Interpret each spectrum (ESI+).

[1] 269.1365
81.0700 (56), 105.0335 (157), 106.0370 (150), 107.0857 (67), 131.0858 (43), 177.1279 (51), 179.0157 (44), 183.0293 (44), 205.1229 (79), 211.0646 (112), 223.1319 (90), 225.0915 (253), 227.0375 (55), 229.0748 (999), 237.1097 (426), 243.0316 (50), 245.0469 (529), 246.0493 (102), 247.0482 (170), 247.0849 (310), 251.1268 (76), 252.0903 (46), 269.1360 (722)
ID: Best ion formula, uncertain: C12H22NaO5+. A better scan would help confirm this. Some main peaks are unassigned, so the spectrum may be mixed. Retention time: 3.0 min.

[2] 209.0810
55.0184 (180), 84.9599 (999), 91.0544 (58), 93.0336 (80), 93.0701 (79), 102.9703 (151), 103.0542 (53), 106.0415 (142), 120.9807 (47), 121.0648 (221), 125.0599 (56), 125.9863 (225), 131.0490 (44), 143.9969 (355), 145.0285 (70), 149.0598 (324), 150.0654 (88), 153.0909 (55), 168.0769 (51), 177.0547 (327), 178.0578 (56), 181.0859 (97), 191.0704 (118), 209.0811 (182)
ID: Composition C11H13O4+; not identified further. A better scan would help confirm this. Some main peaks are unassigned, so the spectrum may be mixed. Retention time: 3.0 min.

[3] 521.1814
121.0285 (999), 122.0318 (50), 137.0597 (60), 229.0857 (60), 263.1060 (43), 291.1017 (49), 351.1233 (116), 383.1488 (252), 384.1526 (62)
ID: Ion C29H29O9+, likely [M+H]+ of C29H28O9; structure open. Retention time: 3.1 min.
Peak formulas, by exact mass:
  383.1488 C22H23O6+
  351.1233 C21H19O5+
  291.1017 C19H15O3+
  263.1060 C18H15O2+
  229.0857 C14H13O3+
  137.0597 C8H9O2+
  121.0285 C7H5O2+

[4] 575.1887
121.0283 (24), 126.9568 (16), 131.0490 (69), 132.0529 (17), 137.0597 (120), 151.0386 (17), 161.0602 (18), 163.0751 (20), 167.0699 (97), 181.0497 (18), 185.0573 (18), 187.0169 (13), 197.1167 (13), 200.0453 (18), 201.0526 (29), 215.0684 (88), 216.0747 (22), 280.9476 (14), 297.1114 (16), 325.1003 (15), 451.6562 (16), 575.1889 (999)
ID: Best ion formula, uncertain: C30H32NaO10+. This ion alone may not settle the call. Retention time: 3.1 min.
Peak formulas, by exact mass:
  575.1889 C30H32NaO10+ (precursor)
  215.0684 C11H12NaO3+
  201.0526 C10H10NaO3+
  200.0453 C10H9NaO3+•
  197.1167 C11H17O3+
  185.0573 C10H10NaO2+
  181.0497 C9H9O4+
  167.0699 C9H11O3+
  163.0751 C10H11O2+
  161.0602 C10H9O2+
  151.0386 C8H7O3+
  137.0597 C8H9O2+
  131.0490 C9H7O+
  121.0283 C7H5O2+

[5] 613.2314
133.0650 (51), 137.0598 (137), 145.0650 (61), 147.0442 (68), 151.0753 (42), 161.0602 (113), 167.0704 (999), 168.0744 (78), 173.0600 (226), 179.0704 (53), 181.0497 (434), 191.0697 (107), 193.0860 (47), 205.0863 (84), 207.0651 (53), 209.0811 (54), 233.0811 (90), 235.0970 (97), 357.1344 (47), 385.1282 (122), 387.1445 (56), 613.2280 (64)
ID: Best ion formula, uncertain: C32H37O12+. Class: Furanoid lignans. Retention time: 3.2 min.
Peak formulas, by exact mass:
  613.2280 C32H37O12+ (precursor)
  387.1445 C21H23O7+
  385.1282 C21H21O7+
  357.1344 C20H21O6+
  235.0970 C13H15O4+
  233.0811 C13H13O4+
  209.0811 C11H13O4+
  207.0651 C11H11O4+
  205.0863 C12H13O3+
  193.0860 C11H13O3+
  191.0697 C11H11O3+
  181.0497 C9H9O4+
  179.0704 C10H11O3+
  173.0600 C11H9O2+
  167.0704 C9H11O3+
  161.0602 C10H9O2+
  151.0753 C9H11O2+
  147.0442 C9H7O2+
  145.0650 C10H9O+
  137.0598 C8H9O2+
  133.0650 C9H9O+

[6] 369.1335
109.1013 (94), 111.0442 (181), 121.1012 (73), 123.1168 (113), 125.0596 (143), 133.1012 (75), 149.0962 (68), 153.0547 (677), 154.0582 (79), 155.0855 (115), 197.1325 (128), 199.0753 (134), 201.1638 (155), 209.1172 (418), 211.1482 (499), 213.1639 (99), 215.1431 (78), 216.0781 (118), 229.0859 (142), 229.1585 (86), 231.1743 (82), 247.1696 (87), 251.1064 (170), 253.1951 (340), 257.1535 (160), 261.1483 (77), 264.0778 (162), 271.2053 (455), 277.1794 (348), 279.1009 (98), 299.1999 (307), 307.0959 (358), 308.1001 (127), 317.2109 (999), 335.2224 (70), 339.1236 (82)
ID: Small ions: 155.0855 C12H11+, 133.1012 C10H13+, 123.1168 C9H15+, 121.1012 C9H13+, 109.1013 C8H13+. Retention time: 3.2 min.

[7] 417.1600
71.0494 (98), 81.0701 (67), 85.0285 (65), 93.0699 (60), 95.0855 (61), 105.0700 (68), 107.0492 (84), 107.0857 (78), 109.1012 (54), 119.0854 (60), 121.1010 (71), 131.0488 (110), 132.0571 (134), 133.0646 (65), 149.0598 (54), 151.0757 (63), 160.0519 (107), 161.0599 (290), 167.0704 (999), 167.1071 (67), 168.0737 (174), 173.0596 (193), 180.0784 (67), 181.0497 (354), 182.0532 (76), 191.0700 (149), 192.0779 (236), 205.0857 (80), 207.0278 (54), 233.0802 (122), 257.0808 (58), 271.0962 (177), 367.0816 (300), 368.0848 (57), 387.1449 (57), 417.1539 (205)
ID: Small ions: 121.1010 C9H13+, 119.0854 C9H11+, 109.1012 C8H13+, 107.0857 C8H11+, 105.0700 C8H9+, 95.0855 C7H11+, 93.0699 C7H9+, 85.0285 C4H5O2+, 81.0701 C6H9+. Retention time: 3.3 min.

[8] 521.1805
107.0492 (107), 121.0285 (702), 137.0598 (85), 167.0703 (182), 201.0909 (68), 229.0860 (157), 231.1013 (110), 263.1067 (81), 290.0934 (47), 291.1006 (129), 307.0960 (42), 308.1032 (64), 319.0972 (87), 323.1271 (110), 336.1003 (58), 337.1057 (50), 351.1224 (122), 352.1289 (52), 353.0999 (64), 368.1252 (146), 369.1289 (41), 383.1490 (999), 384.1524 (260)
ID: Ion C29H29O9+, likely [M+H]+ of C29H28O9; structure open. Retention time: 3.3 min.
Peak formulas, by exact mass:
  383.1490 C22H23O6+
  368.1252 C21H20O6+•
  353.0999 C20H17O6+
  351.1224 C21H19O5+
  337.1057 C20H17O5+
  323.1271 C20H19O4+
  319.0972 C20H15O4+
  307.0960 C19H15O4+
  291.1006 C19H15O3+
  263.1067 C18H15O2+
  231.1013 C14H15O3+
  229.0860 C14H13O3+
  201.0909 C13H13O2+
  167.0703 C9H11O3+
  137.0598 C8H9O2+
  121.0285 C7H5O2+
  107.0492 C7H7O+

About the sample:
Instrument: Q Exactive
Preparation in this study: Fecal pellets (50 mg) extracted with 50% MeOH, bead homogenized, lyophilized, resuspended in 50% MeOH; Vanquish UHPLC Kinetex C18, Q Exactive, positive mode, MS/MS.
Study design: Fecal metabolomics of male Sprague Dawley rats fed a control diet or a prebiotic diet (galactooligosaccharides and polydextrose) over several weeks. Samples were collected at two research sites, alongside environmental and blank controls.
Sample: run type: medium control; material: bedding
Study: ONR RatStudy
